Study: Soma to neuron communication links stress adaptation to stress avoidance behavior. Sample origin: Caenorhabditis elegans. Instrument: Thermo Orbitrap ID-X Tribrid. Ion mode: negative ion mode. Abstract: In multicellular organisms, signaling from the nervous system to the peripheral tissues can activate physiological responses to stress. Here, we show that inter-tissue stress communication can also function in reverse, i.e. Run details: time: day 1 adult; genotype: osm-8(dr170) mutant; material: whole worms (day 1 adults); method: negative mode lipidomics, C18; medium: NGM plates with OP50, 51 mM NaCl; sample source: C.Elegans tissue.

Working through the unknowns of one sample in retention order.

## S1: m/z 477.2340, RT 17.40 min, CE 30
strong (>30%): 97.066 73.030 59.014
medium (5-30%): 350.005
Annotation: Tentative composition C22H37O11-. The spectrum may be mixed.
Assigned peaks: 97.066 C6H9O- | 73.030 C3H5O2- | 59.014 C2H3O2-

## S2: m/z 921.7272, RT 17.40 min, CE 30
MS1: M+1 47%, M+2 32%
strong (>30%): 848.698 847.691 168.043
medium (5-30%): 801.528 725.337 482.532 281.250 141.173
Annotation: Tentatively the lipid SM 43:0;O4 (C48H99N2O8P, [M+CH3COO]-).
Assigned peaks: 847.691 C47H96N2O8P- loss of C3H6O2 | 168.043 C4H11NO4P-

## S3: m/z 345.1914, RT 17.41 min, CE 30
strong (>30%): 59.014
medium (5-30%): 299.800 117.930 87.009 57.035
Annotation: Tentative composition C17H29O7-. The spectrum may be mixed.
Assigned peaks: 87.009 C3H3O3- | 59.014 C2H3O2- | 57.035 C3H5O-

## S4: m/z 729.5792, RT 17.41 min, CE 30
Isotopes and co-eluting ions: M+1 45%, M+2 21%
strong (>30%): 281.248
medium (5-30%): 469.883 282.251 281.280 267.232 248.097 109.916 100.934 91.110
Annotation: Formula candidates: C42H82O7P-, score 0.85. Top candidate: [M-H]- of C42H83O7P. If C42H82O7P-: main product ions: 281.248 C18H33O2-, 267.232 C17H31O2-. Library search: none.

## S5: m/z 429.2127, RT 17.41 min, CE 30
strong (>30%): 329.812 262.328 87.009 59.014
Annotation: Tentative composition C21H33O9-. This scan alone may not settle the call. The spectrum may be mixed.
Assigned peaks: 87.009 C3H3O3- | 59.014 C2H3O2-

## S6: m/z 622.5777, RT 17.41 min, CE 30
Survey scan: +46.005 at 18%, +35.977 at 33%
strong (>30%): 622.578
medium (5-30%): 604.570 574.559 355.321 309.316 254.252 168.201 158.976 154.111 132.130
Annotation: Tentatively the lipid Cer 39:1;O3 (C39H77NO4, [M-H]-).

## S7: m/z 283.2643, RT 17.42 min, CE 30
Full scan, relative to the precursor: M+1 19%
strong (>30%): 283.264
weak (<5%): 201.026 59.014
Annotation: Ion formula C18H35O2-; adduct and structure open.

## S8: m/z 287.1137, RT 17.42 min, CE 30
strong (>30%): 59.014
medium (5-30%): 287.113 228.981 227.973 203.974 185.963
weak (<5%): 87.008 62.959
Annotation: Tentative composition C13H19O7-. The spectrum may be mixed.
Assigned peaks: 287.113 C13H19O7- precursor | 87.008 C3H3O3- | 59.014 C2H3O2-

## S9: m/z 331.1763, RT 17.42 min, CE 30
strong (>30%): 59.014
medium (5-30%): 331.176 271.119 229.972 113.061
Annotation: Ion formula C16H27O7-; adduct and structure open. This scan alone may not settle the call. The spectrum may be mixed.
Assigned peaks: 331.176 C16H27O7- precursor | 271.119 C13H19O6- loss of C3H8O | 113.061 C6H9O2- | 59.014 C2H3O2-

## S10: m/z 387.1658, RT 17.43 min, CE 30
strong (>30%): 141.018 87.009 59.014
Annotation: Tentative composition C18H27O9-. This scan alone may not settle the call. The spectrum may be mixed.
Assigned peaks: 87.009 C3H3O3- | 59.014 C2H3O2-

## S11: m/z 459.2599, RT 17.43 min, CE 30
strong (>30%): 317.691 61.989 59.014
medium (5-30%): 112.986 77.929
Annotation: Tentative composition C23H39O9-. This scan alone may not settle the call. Some main peaks are unassigned, so the spectrum may be mixed. The spectrum may be mixed.

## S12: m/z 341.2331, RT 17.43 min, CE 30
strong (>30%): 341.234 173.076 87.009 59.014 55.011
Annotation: Tentative composition C19H33O5-. The spectrum may be mixed.
Assigned peaks: 341.234 C19H33O5- precursor | 87.009 C3H3O3- | 59.014 C2H3O2-

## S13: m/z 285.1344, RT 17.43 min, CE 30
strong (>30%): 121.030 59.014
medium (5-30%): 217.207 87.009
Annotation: Tentative composition C14H21O6-. The spectrum may be mixed.
Assigned peaks: 121.030 C7H5O2- loss of C7H16O4 | 87.009 C3H3O3- loss of C11H18O3 | 59.014 C2H3O2-

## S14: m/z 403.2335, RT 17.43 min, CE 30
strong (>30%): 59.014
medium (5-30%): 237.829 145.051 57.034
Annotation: Tentative composition C20H35O8-. The spectrum may be mixed.
Assigned peaks: 145.051 C6H9O4- | 59.014 C2H3O2- | 57.034 C3H5O-

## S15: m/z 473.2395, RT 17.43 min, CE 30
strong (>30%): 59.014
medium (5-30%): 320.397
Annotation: Tentative composition C23H37O10-. This scan alone may not settle the call. The spectrum may be mixed.
Assigned peaks: 59.014 C2H3O2-
